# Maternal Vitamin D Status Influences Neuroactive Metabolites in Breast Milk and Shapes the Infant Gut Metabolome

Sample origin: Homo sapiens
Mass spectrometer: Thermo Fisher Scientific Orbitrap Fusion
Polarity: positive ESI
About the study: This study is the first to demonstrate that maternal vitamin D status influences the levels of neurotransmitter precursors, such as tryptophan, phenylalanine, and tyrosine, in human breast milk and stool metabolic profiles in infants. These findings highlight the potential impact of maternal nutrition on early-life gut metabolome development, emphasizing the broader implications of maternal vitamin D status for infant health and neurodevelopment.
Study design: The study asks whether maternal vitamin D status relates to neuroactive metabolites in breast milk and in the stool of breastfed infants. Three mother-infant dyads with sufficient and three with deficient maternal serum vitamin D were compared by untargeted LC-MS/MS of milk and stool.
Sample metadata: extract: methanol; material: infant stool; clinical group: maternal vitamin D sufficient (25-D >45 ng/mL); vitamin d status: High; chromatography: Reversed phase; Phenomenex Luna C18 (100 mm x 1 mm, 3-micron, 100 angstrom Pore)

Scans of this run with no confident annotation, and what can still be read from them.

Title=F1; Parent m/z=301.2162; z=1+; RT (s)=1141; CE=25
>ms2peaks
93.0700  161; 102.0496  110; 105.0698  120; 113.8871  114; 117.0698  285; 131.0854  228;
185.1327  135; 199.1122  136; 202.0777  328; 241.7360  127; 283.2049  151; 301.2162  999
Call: Likely formula C20H28O2 ([M+H]+, ion C20H29O2+).
Possible structures for C20H28O2 [M+H]+ (probability): 0.46 Norgesterone, C=CC1(O)CCC2C3CCC4=C(CCC(=O)C4)C3CCC21C; 0.04 CCC1CC2=CC(=O)CCC2C2CCC3(C)C(=CCC3O)C12; 0.50 other
Annotated peaks: 93.0700 C7H9+; 105.0698 C8H9+; 117.0698 C9H9+; 131.0854 C10H11+; 185.1327 C14H17+; 199.1122 C14H15O+; 283.2049 C20H27O+ (loss of H2O); 301.2162 precursor

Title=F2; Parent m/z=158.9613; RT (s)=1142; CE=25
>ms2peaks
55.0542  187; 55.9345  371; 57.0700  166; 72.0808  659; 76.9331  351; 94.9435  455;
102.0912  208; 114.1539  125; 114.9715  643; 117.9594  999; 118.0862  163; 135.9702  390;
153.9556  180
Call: Reads as inorganic or metal-containing ion.

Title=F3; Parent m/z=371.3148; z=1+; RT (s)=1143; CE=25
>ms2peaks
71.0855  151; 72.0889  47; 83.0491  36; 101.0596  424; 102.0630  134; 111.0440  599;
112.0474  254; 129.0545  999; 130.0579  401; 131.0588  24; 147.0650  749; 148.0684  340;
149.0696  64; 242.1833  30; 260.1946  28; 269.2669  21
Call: Tentatively Di(2-ethylhexyl) adipate, CCCCC(CC)COC(=O)CCCCC(=O)OCC(CC)CCCC (C22H42O4, [M+H]+).
Possible structures for C22H42O4 [M+H]+ (probability): 0.69 Di(2-ethylhexyl) adipate, CCCCC(CC)COC(=O)CCCCC(=O)OCC(CC)CCCC; 0.31 other
Annotated peaks: 71.0855 C5H11+; 101.0596 C5H9O2+; 111.0440 C6H7O2+; 129.0545 C6H9O3+; 147.0650 C6H11O4+

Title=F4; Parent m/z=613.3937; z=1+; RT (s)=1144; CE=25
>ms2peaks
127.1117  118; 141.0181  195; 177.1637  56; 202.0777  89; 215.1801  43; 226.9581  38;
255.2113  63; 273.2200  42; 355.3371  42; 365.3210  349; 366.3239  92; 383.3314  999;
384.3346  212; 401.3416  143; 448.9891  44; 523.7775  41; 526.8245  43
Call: Tentatively cholestane-3,7,12,25-tetrol-3-glucuronide, CC(CCCC(C)(C)O)C1CCC2C3C(O)CC4CC(OC5OC(C(=O)O)C(O)C(O)C5O)CCC4(C)C3CC(O)C12C or a related isomer (C33H56O10, [M+H]+).
Possible structures for C33H56O10 [M+H]+ (probability): 0.13 cholestane-3,7,12,25-tetrol-3-glucuronide, CC(CCCC(C)(C)O)C1CCC2C3C(O)CC4CC(OC5OC(C(=O)O)C(O)C(O)C5O)CCC4(C)C3CC(O)C12C; 0.87 other
Annotated peaks: 127.1117 C8H15O+; 141.0181 C6H5O4+; 177.1637 C13H21+; 215.1801 C16H23+; 255.2113 C19H27+; 383.3314 C27H43O+; 401.3416 C27H45O2+

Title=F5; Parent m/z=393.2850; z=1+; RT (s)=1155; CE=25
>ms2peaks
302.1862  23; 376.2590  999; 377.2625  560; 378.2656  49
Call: Best ion formula, uncertain: C21H37N4O3+.
Possible structures for C21H33N3O3 [M+NH4]+ (probability): 0.37 CC(C)(C)C(=O)Nc1cc(NC(=O)C(C)(C)C)cc(NC(=O)C(C)(C)C)c1; 0.63 other
Annotated peaks: 376.2590 C21H34N3O3+ (loss of NH3)

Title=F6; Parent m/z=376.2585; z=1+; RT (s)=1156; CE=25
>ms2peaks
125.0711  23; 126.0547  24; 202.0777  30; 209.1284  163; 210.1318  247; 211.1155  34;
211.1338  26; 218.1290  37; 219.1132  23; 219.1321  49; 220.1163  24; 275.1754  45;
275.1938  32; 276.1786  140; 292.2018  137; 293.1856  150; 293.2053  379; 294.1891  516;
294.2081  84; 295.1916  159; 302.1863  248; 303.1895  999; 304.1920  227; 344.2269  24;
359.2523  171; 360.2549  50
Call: Best ion formula, uncertain: C21H34N3O3+. This ion alone may not settle the call. Much of the strong signal is not assigned to this ion.

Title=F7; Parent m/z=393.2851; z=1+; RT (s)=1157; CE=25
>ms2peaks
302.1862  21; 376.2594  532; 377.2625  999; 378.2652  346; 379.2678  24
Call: Ion formula C21H37N4O3+; adduct and structure open. This ion alone may not settle the call. Much of the strong signal is not assigned to this ion.

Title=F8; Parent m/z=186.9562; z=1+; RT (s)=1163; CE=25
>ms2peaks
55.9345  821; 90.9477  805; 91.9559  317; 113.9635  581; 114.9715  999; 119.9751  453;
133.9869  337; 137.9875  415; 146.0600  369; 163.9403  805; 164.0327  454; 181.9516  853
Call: Reads as inorganic or metal-containing ion.

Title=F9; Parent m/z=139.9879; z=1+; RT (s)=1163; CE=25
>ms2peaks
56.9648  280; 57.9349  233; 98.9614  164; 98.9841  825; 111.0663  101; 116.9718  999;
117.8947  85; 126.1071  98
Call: Reads as inorganic or metal-containing ion.

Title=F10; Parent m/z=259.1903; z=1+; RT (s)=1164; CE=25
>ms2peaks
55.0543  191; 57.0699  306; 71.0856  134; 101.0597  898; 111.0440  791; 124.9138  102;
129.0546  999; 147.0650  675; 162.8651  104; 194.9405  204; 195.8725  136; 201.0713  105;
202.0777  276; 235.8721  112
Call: Likely Mono(2-ethylhexyl) adipate, CCCCC(CC)COC(=O)CCCCC(=O)O or a close isomer (C14H26O4, [M+H]+).
Possible structures for C14H26O4 [M+H]+ (probability): 0.20 Mono(2-ethylhexyl) adipate, CCCCC(CC)COC(=O)CCCCC(=O)O; 0.04 Diisobutyl adipate, CC(C)COC(=O)CCCCC(=O)OCC(C)C; 0.76 other
Annotated peaks: 55.0543 C4H7+; 57.0699 C4H9+; 71.0856 C5H11+; 101.0597 C5H9O2+; 111.0440 C6H7O2+; 129.0546 C6H9O3+; 147.0650 C6H11O4+

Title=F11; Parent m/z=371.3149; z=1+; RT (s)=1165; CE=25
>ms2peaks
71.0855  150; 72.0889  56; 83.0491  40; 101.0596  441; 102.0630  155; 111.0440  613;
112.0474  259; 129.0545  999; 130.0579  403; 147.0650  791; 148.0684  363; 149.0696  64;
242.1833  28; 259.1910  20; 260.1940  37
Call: Tentatively Di(2-ethylhexyl) adipate, CCCCC(CC)COC(=O)CCCCC(=O)OCC(CC)CCCC (C22H42O4, [M+H]+).
Possible structures for C22H42O4 [M+H]+ (probability): 0.69 Di(2-ethylhexyl) adipate, CCCCC(CC)COC(=O)CCCCC(=O)OCC(CC)CCCC; 0.31 other
Annotated peaks: 71.0855 C5H11+; 101.0596 C5H9O2+; 111.0440 C6H7O2+; 129.0545 C6H9O3+; 147.0650 C6H11O4+

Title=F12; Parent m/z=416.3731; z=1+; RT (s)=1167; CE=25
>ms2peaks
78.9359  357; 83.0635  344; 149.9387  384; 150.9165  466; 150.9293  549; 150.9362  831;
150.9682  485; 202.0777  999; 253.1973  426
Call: Best ion formula, uncertain: C24H50NO4+. Much of the strong signal is not assigned to this ion.

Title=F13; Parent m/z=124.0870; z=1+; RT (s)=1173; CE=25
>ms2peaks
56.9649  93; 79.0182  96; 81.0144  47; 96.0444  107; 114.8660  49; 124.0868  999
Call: Best ion formula, uncertain: C6H10N3+. This spectrum alone may not be enough to confirm it.

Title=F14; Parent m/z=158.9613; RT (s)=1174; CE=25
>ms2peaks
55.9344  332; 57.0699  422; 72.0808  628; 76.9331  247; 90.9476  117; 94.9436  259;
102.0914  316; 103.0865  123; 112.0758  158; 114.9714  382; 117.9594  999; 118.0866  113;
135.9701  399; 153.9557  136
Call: Reads as inorganic or metal-containing ion.

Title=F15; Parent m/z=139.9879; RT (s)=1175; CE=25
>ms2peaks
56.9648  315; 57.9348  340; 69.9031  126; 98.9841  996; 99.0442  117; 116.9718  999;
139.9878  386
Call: Reads as inorganic or metal-containing ion.
